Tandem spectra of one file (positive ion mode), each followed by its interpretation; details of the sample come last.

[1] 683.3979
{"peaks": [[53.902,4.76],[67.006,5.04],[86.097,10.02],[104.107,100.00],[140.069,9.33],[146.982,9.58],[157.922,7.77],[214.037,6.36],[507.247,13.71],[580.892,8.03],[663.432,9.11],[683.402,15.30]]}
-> Fragments with one fitting formula: 104.107 C5H14NO+, 86.097 C5H12N+. Often a marker: 104.107 (choline); isomers are possible. Formula: undetermined. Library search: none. Retention time: 6.0 min.

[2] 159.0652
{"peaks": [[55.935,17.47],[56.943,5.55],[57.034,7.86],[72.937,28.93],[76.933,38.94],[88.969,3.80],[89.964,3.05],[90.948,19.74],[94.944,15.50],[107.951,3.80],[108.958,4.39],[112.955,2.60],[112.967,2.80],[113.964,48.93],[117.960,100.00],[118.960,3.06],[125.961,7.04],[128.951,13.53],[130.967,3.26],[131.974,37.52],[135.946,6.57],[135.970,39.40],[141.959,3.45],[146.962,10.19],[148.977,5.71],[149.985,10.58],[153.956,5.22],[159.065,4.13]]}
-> Likely inorganic or metal-containing ion. (p = 0.80). Retention time: 12.0 min.

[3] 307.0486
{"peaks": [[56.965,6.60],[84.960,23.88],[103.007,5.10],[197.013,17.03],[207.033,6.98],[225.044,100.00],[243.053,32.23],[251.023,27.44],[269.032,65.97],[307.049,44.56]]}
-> Likely metal adduct ion. (p = 0.87). Retention time: 4.9 min.

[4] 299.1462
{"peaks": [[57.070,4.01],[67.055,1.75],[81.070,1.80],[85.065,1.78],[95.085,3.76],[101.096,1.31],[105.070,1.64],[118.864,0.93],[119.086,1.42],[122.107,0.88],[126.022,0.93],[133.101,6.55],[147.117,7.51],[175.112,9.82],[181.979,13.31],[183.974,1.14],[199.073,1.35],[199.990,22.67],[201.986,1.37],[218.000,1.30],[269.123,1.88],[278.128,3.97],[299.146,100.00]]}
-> Fragments with one fitting formula: 147.117 C11H15+, 133.101 C10H13+, 119.086 C9H11+, 105.070 C8H9+, 101.096 C6H13O+, 95.085 C7H11+, 85.065 C5H9O+, 81.070 C6H9+, 67.055 C5H7+, 57.070 C4H9+. Formula: undetermined. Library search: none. Retention time: 3.8 min.

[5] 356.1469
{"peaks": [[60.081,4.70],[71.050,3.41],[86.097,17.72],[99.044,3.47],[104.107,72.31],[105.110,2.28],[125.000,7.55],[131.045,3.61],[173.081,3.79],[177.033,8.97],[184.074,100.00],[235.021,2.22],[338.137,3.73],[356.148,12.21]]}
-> A weak lead: LPC 5:1;O, C13H26NO8P, [M+H]+. (p = 0.89). Retention time: 0.4 min.
Peak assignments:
- 356.148 = C13H27NO8P+ (precursor)
- 184.074 = C5H15NO4P+
- 125.000 = C2H6O4P+
- 104.107 = C5H14NO+
- 86.097 = C5H12N+
- 60.081 = C3H10N+

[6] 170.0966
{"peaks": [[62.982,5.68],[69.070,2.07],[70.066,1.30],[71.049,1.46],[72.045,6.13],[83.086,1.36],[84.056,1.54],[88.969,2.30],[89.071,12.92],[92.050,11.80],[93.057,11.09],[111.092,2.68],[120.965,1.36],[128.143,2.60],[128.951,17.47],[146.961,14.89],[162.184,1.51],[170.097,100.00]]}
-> Composition C12H12N+; not identified further. Retention time: 11.8 min.

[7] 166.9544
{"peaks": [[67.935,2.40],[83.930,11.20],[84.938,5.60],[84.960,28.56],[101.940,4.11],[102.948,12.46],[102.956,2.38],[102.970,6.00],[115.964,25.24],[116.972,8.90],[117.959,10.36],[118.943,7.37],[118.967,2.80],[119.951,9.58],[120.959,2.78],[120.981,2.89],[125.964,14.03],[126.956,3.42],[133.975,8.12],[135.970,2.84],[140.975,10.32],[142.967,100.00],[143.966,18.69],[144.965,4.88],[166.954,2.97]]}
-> Likely inorganic or metal-containing ion. (p = 0.80). Retention time: 12.1 min.

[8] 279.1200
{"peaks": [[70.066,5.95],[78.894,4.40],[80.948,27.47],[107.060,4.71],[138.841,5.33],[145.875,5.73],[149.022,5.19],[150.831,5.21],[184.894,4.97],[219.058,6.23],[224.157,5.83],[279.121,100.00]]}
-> Fragments with one fitting formula: 107.060 C6H7N2+, 70.066 C4H8N+. Often a marker: 70.066 (proline immonium); isomers are possible. Formula: undetermined. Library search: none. Retention time: 3.0 min.

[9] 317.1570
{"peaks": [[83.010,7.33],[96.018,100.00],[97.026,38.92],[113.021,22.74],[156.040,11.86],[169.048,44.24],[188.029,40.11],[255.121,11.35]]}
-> Candidate ion formulas, none certain: C13H26NaO7+ (100% of fragment height). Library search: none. Retention time: 3.3 min.

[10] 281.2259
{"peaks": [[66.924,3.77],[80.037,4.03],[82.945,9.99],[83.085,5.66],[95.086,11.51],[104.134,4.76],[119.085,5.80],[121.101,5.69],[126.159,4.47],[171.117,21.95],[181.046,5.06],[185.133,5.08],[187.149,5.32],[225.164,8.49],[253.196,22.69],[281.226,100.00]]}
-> Best ion formula, uncertain: C21H29+. (p = 0.65). Retention time: 4.3 min.
Peak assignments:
- 281.226 = C21H29+ (precursor)
- 253.196 = C19H25+
- 225.164 = C17H21+
- 187.149 = C14H19+
- 185.133 = C14H17+
- 171.117 = C13H15+
- 121.101 = C9H13+
- 119.085 = C9H11+
- 95.086 = C7H11+
- 83.085 = C6H11+

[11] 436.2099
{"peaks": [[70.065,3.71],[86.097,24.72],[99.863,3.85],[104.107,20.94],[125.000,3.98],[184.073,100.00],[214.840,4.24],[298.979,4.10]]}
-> Best ion formula, uncertain: C19H35NO8P+. (p = 0.66). Retention time: 2.9 min.
Peak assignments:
- 184.073 = C5H15NO4P+
- 104.107 = C5H14NO+
- 86.097 = C5H12N+

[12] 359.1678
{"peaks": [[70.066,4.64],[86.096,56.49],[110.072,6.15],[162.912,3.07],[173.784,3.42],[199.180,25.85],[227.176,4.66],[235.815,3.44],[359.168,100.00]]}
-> Fragments with one fitting formula: 86.096 C5H12N+, 70.066 C4H8N+. Often a marker: 86.096 (leucine or isoleucine immonium); isomers are possible. Formula: undetermined. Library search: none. Retention time: 3.0 min.

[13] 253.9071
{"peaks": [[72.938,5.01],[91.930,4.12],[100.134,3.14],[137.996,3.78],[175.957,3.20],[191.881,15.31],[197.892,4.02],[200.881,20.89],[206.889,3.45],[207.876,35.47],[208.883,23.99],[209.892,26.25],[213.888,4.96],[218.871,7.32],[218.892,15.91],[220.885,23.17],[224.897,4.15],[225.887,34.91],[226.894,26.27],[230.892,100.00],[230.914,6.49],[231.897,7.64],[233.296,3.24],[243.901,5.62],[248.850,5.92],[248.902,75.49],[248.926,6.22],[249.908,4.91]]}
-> Likely inorganic or metal-containing ion. (p = 0.80). Retention time: 12.1 min.

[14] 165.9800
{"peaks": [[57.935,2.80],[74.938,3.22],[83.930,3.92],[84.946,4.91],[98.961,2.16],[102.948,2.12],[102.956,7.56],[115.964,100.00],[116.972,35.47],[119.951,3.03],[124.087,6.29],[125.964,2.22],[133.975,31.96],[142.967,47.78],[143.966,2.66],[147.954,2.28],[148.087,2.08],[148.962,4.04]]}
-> Likely inorganic or metal-containing ion. (p = 0.80). Retention time: 11.8 min.

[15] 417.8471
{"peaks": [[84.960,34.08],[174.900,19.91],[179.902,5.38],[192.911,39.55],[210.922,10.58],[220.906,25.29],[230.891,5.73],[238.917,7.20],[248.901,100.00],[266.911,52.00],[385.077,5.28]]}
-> Likely inorganic or metal-containing ion. (p = 0.80). Retention time: 12.0 min.

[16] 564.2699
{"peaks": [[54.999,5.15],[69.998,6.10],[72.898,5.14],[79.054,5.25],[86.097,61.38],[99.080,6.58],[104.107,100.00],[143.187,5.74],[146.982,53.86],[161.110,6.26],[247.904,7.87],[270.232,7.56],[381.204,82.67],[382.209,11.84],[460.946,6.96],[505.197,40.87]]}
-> A weak lead: PC 16:0;O, C24H48NO9P, [M+K]+. (p = 0.72). Retention time: 4.6 min.
Peak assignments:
- 505.197 = C21H39KO9P+
- 104.107 = C5H14NO+
- 99.080 = C6H11O+
- 86.097 = C5H12N+
- 79.054 = C6H7+

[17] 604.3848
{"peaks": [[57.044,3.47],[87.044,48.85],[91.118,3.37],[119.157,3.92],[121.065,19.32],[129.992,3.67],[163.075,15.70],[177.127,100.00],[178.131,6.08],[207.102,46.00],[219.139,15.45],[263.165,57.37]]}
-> Likely Cc1cc(CCC(=O)OCCOCCOCCOC(=O)CCc2cc(C)c(O)c(C(C)(C)C)c2)cc(C(C)(C)C)c1O (C34H50O8, [M+NH4]+). (p = 0.85). Retention time: 7.1 min.
Peak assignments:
- 263.165 = C16H23O3+ from *CCOC(=O)CCc1cc(C)c(O)c(C(C)(C)C)c1
- 207.102 = C12H15O3+
- 177.127 = C12H17O+ from *Cc1cc(C)c(O)c(C(C)(C)C)c1
- 163.075 = C10H11O2+
- 121.065 = C8H9O+
- 87.044 = C4H7O2+
Candidates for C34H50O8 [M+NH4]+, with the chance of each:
- Cc1cc(CCC(=O)OCCOCCOCCOC(=O)CCc2cc(C)c(O)c(C(C)(C)C)c2)cc(C(C)(C)C)c1O, p=85%
- something else, p=15%

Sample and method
Organism or sample type: Mus musculus
Mass spectrometer: Q Exactive
Sample: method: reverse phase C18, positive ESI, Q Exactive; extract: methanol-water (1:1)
Title: ABX 3D Mouse Plates 1-16
Repository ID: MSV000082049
